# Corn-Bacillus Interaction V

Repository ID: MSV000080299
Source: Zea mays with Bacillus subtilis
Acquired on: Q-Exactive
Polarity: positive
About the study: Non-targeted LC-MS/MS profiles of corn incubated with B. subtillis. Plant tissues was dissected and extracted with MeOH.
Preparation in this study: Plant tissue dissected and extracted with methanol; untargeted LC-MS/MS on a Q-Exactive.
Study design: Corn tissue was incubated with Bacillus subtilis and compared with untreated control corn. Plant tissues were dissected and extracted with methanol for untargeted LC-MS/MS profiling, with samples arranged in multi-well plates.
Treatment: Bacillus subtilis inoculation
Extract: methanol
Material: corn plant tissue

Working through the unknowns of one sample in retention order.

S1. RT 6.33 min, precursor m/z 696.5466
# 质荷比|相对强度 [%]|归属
81.070|6|C6H9+
93.070|5|C7H9+
94.065|5|C6H8N+
95.086|7|C7H11+
107.086|4|
119.086|20|C9H11+
121.101|5|C9H13+
250.253|5|C17H32N+
262.253|100|C18H32N+
263.257|22|
280.263|6|C18H34NO+
516.478|13|C34H62NO2+
517.482|6|
518.492|5|C34H64NO2+
Annotation: A weak lead: HexCer 34:3;O2, C40H73NO8, [M+H]+. (p = 0.55)

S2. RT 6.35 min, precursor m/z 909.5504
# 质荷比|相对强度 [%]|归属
511.254|5|
537.226|26|
538.229|10|
555.234|18|
556.252|8|
572.253|5|
581.217|51|C34H30N4NaO4+
582.221|21|
587.264|15|
613.242|9|C35H34N4NaO5+
631.253|100|
632.256|45|
633.270|7|
909.551|54|C55H74N4NaO6+ (precursor)
Annotation: Tentative composition C55H74N4NaO6+. Another ion of the same compound would help confirm this. (p = 0.70)

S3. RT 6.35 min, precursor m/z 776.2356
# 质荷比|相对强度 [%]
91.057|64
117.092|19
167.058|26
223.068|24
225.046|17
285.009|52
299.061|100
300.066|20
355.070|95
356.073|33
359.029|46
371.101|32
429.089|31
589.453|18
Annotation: Reads as siloxane background ion. (p = 0.95)

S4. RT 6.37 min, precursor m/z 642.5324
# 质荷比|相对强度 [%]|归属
81.070|48|C6H9+
83.086|16|C6H11+
85.102|20|C6H13+
89.060|17|
93.070|28|C7H9+
95.086|46|C7H11+
107.087|19|
109.101|30|C8H13+
149.134|20|
269.179|24|
313.273|77|C19H37O3+
314.275|29|
507.404|100|
508.406|42|
Annotation: Tentative composition C37H72NO7+. (p = 0.51)

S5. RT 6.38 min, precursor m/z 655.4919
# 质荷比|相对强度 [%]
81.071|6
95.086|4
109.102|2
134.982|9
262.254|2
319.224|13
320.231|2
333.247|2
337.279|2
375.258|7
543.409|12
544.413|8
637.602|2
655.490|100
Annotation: Tentative composition C39H68NaO6+. A better scan would help confirm this.

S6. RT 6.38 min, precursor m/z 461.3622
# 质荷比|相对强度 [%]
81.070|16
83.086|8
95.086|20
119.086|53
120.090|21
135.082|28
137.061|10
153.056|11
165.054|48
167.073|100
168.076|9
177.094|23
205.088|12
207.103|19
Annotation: Tentative composition C29H49O4+. Much of the strong signal is not assigned to this ion.

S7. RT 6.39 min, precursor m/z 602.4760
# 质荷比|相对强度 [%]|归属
81.070|33|C6H9+
83.086|23|C6H11+
93.070|24|C7H9+
95.086|26|C7H11+
105.070|21|C8H9+
119.086|23|C9H11+
121.101|22|C9H13+
133.101|24|C10H13+
145.101|26|C11H13+
147.117|21|C11H15+
149.096|21|C10H13O+
257.194|19|
275.200|100|C18H27O2+
307.226|31|C19H31O3+
Annotation: Tentative composition C37H64NO5+. (p = 0.56)

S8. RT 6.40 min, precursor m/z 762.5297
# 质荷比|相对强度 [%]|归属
81.071|35|C6H9+
95.086|36|C7H11+
101.072|19|
102.068|23|
109.102|12|C8H13+
117.092|23|
120.966|100|
121.102|12|C9H13+
337.274|39|C21H37O3+
426.240|53|
457.230|61|
573.500|35|C34H70O4P+
574.505|27|C33H68NO6+
575.503|69|C37H67O4+
Annotation: Tentative composition C40H77NO10P+. (p = 0.58)

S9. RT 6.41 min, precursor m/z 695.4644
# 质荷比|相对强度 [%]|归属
81.070|25|C6H9+
93.071|12|
95.086|34|C7H11+
109.101|15|C8H13+
119.086|13|C9H11+
120.966|40|
262.253|100|
516.477|17|
575.504|31|C35H68NaO4+
576.503|15|
597.485|68|C37H66NaO4+ (H3PO4 lost)
598.491|35|C37H67NaO4+•
599.501|19|C37H68NaO4+ (HO4P lost)
695.458|17|C37H69NaO8P+ (precursor)
Annotation: Tentative composition C37H69NaO8P+. (p = 0.59)

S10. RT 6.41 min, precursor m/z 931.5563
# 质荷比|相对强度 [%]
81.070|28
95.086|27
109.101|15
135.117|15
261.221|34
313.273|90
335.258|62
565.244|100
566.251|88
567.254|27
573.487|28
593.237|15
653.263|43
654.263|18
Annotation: Low-mass fragments fit 135.117 C10H15+, 109.101 C8H13+, 95.086 C7H11+, 81.070 C6H9+. Formula: undetermined. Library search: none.

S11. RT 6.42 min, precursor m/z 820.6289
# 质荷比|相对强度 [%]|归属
81.071|2|C6H9+
89.060|1|
95.087|2|
102.069|2|
109.102|1|C8H13+
117.093|2|
146.096|1|C10H12N+
283.266|1|
335.257|3|
337.274|4|C21H37O3+
404.352|1|
482.309|3|
597.496|1|
820.628|100|C46H87NNaO9+ (precursor)
Annotation: Likely the lipid HexCer 40:2;O3 (C46H87NO9, [M+Na]+). Another ion of the same compound would help confirm this. (p = 0.88)

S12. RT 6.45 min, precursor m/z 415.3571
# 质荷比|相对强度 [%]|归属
95.086|4|
119.086|7|C9H11+
123.081|3|
135.081|4|C9H11O+
149.096|4|
151.076|100|C9H11O2+
152.079|10|
165.091|5|C10H13O2+
177.091|33|C11H13O2+
178.095|4|
191.107|24|C12H15O2+
192.110|4|
205.123|17|C13H17O2+
415.356|5|C28H47O2+ (precursor)
Annotation: Tentative composition C28H47O2+. Class: Prenol lipids. (p = 0.87).
Candidates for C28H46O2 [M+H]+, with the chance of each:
CC(C)=CCCC(C)CCCC(C)CCCC1(C)CCc2cc(O)c(C)c(C)c2O1 28%
CC(C)=CCCC(C)CCCC(C)CCCC1(C)CCc2c(C)c(O)cc(C)c2O1 13%
something else 59%

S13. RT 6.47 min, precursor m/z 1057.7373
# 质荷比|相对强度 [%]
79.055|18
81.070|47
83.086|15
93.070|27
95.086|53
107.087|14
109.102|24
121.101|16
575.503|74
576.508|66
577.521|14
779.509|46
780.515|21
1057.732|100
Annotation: Low-mass fragments fit 121.101 C9H13+, 109.102 C8H13+, 95.086 C7H11+, 93.070 C7H9+, 83.086 C6H11+, 81.070 C6H9+, 79.055 C6H7+. Formula: undetermined. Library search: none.

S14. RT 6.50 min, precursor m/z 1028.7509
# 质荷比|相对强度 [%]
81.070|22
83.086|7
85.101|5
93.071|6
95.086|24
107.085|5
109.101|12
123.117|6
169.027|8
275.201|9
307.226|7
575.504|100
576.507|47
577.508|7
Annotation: Low-mass fragments fit 123.117 C9H15+, 109.101 C8H13+, 107.085 C8H11+, 95.086 C7H11+, 85.101 C6H13+, 83.086 C6H11+, 81.070 C6H9+. Formula: undetermined. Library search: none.

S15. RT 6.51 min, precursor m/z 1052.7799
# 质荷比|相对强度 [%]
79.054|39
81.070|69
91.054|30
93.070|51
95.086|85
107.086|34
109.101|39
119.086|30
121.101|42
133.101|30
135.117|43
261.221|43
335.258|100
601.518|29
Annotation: Low-mass fragments fit 135.117 C10H15+, 133.101 C10H13+, 121.101 C9H13+, 119.086 C9H11+, 109.101 C8H13+, 107.086 C8H11+, 95.086 C7H11+, 93.070 C7H9+, 91.054 C7H7+, 81.070 C6H9+, 79.054 C6H7+. Possible markers: 91.054 (benzyl or tropylium). Formula: undetermined. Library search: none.
